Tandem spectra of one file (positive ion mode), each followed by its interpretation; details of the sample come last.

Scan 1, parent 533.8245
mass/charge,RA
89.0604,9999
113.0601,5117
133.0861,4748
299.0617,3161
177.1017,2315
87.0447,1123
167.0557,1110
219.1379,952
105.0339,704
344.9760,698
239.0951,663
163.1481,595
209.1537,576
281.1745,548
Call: Small ions: 113.0601 C6H9O2+, 89.0604 C4H9O2+, 87.0447 C4H7O2+. Retention time: 659 s.

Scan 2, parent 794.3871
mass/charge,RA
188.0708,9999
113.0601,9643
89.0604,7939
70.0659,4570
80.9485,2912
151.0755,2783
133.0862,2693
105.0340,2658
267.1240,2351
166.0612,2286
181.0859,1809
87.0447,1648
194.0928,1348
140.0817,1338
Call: Small ions: 166.0612 C7H8N3O2+, 113.0601 C6H9O2+, 89.0604 C4H9O2+, 87.0447 C4H7O2+, 70.0659 C4H8N+. Retention time: 659 s.

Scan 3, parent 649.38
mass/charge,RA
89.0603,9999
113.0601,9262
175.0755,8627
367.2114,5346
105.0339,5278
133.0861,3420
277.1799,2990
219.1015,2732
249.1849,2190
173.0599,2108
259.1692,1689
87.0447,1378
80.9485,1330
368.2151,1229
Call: Small ions: 113.0601 C6H9O2+, 89.0603 C4H9O2+, 87.0447 C4H7O2+. Retention time: 659 s.

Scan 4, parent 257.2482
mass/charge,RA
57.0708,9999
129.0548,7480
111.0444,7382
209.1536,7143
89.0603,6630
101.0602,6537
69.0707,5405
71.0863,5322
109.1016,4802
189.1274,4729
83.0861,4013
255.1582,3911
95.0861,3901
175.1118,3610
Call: Small ions: 101.0602 C5H9O2+, 89.0603 C4H9O2+, 83.0861 C6H11+, 71.0863 C5H11+, 69.0707 C5H9+. Retention time: 661 s.

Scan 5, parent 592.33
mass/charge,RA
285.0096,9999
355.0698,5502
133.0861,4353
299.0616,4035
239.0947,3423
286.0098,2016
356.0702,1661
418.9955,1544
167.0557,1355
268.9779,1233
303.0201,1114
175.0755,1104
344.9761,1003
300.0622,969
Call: Likely siloxane background ion. Retention time: 661 s.

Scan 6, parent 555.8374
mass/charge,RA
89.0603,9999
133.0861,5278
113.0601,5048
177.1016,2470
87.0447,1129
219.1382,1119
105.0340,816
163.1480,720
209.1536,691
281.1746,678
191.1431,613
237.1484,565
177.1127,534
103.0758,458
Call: Small ions: 113.0601 C6H9O2+, 89.0603 C4H9O2+, 87.0447 C4H7O2+. Retention time: 661 s.

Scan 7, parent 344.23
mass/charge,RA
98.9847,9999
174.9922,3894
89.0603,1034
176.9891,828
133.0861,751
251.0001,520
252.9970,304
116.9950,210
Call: Small ions: 89.0603 C4H9O2+. Retention time: 663 s.

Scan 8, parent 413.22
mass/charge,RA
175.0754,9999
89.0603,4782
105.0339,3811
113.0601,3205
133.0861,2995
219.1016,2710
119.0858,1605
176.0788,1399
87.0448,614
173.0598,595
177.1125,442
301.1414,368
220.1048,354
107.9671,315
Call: Small ions: 119.0858 C9H11+, 113.0601 C6H9O2+, 89.0603 C4H9O2+, 87.0448 C4H7O2+. Retention time: 663 s.

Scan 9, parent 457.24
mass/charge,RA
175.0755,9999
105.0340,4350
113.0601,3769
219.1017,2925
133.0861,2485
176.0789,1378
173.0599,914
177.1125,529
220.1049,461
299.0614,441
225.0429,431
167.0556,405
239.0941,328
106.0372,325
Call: Small ions: 113.0601 C6H9O2+. Retention time: 663 s.

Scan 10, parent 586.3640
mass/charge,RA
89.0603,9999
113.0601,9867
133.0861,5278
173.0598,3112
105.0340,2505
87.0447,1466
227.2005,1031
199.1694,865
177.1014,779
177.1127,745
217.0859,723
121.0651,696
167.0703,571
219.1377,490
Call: Small ions: 121.0651 C8H9O+, 113.0601 C6H9O2+, 89.0603 C4H9O2+, 87.0447 C4H7O2+. Retention time: 664 s.

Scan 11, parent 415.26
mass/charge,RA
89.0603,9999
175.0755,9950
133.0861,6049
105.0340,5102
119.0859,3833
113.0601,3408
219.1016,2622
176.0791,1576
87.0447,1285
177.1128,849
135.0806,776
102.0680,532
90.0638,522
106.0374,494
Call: Small ions: 119.0859 C9H11+, 113.0601 C6H9O2+, 89.0603 C4H9O2+, 87.0447 C4H7O2+. Retention time: 664 s.

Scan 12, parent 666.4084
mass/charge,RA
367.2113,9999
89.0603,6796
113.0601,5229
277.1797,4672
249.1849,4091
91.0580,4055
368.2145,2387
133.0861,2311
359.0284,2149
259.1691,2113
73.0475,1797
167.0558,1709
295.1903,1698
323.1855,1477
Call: Small ions: 113.0601 C6H9O2+, 89.0603 C4H9O2+. Retention time: 665 s.

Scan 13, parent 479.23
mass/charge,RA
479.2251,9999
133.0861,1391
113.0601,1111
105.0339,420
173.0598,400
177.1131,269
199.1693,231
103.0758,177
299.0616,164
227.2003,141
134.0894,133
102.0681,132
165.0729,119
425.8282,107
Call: Small ions: 113.0601 C6H9O2+, 103.0758 C5H11O2+. Retention time: 666 s.

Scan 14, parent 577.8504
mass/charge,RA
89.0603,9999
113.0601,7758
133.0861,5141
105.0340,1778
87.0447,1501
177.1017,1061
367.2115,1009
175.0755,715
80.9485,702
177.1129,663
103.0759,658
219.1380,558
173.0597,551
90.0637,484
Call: Small ions: 113.0601 C6H9O2+, 103.0759 C5H11O2+, 89.0603 C4H9O2+, 87.0447 C4H7O2+. Retention time: 667 s.

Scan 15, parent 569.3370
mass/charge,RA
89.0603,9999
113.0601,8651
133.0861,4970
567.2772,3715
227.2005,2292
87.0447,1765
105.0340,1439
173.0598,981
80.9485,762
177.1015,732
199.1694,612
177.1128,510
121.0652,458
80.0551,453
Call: Small ions: 113.0601 C6H9O2+, 89.0603 C4H9O2+, 87.0447 C4H7O2+. Retention time: 667 s.

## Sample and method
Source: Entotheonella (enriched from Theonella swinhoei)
MS platform: Q Exactive
Data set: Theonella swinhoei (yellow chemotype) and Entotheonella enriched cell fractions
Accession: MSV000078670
